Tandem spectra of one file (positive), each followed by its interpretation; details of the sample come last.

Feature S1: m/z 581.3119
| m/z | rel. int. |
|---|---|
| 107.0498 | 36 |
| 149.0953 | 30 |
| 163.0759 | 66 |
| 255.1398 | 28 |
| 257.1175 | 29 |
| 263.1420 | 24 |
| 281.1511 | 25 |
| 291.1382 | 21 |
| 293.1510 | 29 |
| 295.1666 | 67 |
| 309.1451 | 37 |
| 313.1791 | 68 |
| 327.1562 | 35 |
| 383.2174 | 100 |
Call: Ion formula probably C34H45O8+. This scan alone may not settle the call. Retention 522 s.

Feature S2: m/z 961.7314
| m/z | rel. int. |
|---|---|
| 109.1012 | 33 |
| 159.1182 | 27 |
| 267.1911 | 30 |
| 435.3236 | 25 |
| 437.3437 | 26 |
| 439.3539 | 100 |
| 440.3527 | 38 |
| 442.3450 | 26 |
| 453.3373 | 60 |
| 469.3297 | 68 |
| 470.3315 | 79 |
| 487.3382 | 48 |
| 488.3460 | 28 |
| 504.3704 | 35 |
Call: Low-mass fragments fit 109.1012 C8H13+. Retention 518 s.

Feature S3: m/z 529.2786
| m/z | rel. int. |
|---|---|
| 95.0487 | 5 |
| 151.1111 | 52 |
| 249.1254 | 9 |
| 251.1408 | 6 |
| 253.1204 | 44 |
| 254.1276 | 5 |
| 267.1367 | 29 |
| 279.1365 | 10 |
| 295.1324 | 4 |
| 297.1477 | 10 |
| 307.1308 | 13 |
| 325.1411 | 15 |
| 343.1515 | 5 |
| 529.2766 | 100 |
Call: Ion formula probably C30H41O8+. Likely class: Prenol lipids. Retention 525 s.
Ranked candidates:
  wikstroelide M, C=C(C)C1(O)CC(C)C2(O)C(C1OC(=O)C=CC=CCCCCC)C1OC1(CO)C(O)C1(O)C(=O)C(C)=CC12 as [M+H-H2O]+: 29%
  C=C(C)C1(OC(=O)C=CC=CCCCCC)CC(C)C2(O)C(C1O)C1OC1(CO)C(O)C1(O)C(=O)C(C)=CC12 as [M+H-H2O]+: 9%
  CC12CCC(C(=O)OC3CC4CC5CC(OC(=O)C67CCC(C)(OC6=O)C7(C)C)C4CC53)(C(=O)O1)C2(C)C as [M+H]+: 3%
  none of these: 59%
Annotated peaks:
  529.2766 precursor
  343.1515 C20H23O5+ (loss of C10H18O3)
  325.1411 C20H21O4+
  307.1308 C20H19O3+
  297.1477 C19H21O3+
  295.1324 C19H19O3+
  279.1365 C19H19O2+
  267.1367 C18H19O2+
  253.1204 C17H17O2+
  251.1408 C18H19O+
  249.1254 C18H17O+
  151.1111 C10H15O+
  95.0487 C6H7O+

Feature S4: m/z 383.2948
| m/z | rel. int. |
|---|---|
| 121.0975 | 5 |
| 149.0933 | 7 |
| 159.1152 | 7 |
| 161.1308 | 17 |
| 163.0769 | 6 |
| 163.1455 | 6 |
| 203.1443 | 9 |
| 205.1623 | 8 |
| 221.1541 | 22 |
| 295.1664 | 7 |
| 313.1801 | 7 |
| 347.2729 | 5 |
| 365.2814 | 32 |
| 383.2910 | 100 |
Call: Ion formula probably C26H39O2+. Retention 524 s.

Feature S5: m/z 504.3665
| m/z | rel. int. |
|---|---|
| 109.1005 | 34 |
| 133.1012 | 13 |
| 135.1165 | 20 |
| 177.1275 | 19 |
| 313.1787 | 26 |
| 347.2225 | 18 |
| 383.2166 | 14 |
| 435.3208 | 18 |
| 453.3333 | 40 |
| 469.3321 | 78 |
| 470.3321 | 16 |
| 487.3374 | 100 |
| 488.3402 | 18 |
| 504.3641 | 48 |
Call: Composition C30H50NO5+; not identified further. This scan alone may not settle the call. Retention 527 s.

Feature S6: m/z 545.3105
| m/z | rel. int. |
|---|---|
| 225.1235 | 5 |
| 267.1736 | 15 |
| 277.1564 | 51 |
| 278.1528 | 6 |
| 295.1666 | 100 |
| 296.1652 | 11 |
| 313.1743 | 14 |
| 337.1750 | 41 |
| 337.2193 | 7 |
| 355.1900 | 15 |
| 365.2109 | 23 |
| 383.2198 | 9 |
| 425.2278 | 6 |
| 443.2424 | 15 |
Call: Ion formula probably C31H45O8+. Retention 524 s.
Annotated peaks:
  443.2424 C26H35O6+ (loss of C5H10O2)
  425.2278 C26H33O5+ (loss of C5H12O3)
  383.2198 C24H31O4+ (loss of C7H14O4)
  355.1900 C22H27O4+ (loss of C9H18O4)
  337.2193 C16H33O7+
  295.1666 C20H23O2+
  277.1564 C20H21O+
  267.1736 C19H23O+

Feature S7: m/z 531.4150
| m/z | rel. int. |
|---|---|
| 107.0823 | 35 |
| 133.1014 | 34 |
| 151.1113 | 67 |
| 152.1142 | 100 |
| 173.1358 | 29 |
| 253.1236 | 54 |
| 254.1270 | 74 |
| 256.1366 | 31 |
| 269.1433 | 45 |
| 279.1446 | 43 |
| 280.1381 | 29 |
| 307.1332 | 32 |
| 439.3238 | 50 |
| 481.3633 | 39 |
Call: Composition C32H55N2O4+; not identified further. This ion alone may not settle the call. Retention 522 s.

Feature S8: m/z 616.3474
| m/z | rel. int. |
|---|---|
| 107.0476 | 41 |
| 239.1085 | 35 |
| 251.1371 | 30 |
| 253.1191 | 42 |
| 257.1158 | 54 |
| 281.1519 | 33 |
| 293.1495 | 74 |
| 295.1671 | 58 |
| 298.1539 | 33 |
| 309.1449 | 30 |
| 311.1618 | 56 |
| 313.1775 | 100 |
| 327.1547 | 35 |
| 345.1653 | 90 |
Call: Ion formula probably C34H50NO9+. This ion alone may not settle the call. Retention 527 s.
Annotated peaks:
  313.1775 C20H25O3+
  311.1618 C20H23O3+
  298.1539 C19H22O3+•
  295.1671 C20H23O2+
  281.1519 C19H21O2+
  257.1158 C16H17O3+
  107.0476 C7H7O+

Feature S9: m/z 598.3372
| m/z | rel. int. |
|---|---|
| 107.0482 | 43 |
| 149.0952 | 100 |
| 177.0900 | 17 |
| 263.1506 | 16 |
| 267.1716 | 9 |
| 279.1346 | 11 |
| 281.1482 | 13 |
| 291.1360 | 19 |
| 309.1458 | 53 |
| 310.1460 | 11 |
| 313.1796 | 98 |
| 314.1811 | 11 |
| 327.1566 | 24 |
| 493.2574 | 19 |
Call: C34H48NO8+; most likely C34H44O8 as [M+NH4]+. No structure assigned. This scan alone may not settle the call. Retention 519 s.
Annotated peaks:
  493.2574 C30H37O6+ (loss of C4H11NO2)
  327.1566 C20H23O4+
  313.1796 C20H25O3+
  309.1458 C20H21O3+
  291.1360 C20H19O2+
  267.1716 C19H23O+
  263.1506 C15H21NO3+•
  177.0900 C11H13O2+
  149.0952 C10H13O+
  107.0482 C7H7O+

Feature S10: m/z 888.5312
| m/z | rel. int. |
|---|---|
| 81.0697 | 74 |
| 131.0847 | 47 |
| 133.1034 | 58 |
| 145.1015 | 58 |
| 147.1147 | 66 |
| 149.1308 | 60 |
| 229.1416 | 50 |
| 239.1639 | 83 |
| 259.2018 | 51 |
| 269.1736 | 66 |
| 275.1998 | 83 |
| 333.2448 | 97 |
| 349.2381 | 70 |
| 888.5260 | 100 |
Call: Ion formula probably C45H78NO16+. Retention 527 s.
Annotated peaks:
  888.5260 precursor
  349.2381 C24H31NO+•
  333.2448 C24H31N+•
  275.1998 C18H27O2+
  269.1736 C15H25O4+
  239.1639 C14H23O3+
  229.1416 C12H21O4+
  149.1308 C11H17+
  131.0847 C10H11+
  81.0697 C6H9+

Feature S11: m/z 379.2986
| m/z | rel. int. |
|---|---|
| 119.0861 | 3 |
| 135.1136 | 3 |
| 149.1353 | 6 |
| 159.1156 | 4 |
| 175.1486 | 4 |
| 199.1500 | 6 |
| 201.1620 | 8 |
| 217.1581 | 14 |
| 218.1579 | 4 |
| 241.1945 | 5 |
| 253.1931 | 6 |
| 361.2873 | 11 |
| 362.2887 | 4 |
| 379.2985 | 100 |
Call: Ion formula probably C27H39O+. Retention 533 s.

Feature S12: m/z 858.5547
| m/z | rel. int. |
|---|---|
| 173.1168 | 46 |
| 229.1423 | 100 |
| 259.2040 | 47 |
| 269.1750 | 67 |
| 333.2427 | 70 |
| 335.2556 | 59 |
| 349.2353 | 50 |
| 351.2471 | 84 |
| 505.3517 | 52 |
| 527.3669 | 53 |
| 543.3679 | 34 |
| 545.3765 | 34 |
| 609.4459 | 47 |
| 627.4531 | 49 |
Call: Low-mass fragments fit 173.1168 C9H17O3+. Retention 526 s.

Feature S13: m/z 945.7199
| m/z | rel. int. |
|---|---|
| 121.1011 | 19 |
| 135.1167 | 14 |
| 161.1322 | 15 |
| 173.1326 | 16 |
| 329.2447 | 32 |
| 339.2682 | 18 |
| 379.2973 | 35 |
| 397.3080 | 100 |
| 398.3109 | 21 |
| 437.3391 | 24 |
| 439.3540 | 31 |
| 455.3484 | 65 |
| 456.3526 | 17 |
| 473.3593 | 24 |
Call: Low-mass fragments fit 135.1167 C10H15+. Retention 531 s.

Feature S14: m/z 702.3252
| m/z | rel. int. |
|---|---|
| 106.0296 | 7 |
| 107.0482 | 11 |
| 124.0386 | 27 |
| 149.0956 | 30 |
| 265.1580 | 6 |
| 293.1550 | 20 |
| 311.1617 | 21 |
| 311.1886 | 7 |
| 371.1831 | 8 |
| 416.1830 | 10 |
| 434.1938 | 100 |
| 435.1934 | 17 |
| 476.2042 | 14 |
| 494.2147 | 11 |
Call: Low-mass fragments fit 149.0956 C10H13O+, 124.0386 C6H6NO2+. Formula candidates: C32H52N3O12S+ (score 0.14, explains 96%). Retention 530 s.

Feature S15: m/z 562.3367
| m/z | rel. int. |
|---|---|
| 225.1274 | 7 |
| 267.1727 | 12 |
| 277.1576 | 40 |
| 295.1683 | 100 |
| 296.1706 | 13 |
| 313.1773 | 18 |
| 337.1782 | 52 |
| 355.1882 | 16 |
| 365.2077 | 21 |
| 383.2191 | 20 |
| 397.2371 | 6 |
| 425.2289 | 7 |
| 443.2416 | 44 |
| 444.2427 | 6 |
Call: Ion formula probably C31H48NO8+. Retention 521 s.
Annotated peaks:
  443.2416 C26H35O6+ (loss of C5H13NO2)
  383.2191 C24H31O4+ (loss of C7H17NO4)
  355.1882 C22H27O4+
  313.1773 C20H25O3+
  295.1683 C20H23O2+
  277.1576 C20H21O+
  267.1727 C19H23O+

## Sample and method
Organism: Euphorbia amygdaloides
Mass spectrometer: Maxis II q-TOF
Preparation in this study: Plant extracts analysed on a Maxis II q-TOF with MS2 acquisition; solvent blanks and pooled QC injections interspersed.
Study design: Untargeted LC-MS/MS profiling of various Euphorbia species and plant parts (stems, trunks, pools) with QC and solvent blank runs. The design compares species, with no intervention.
Project: Various plant parts
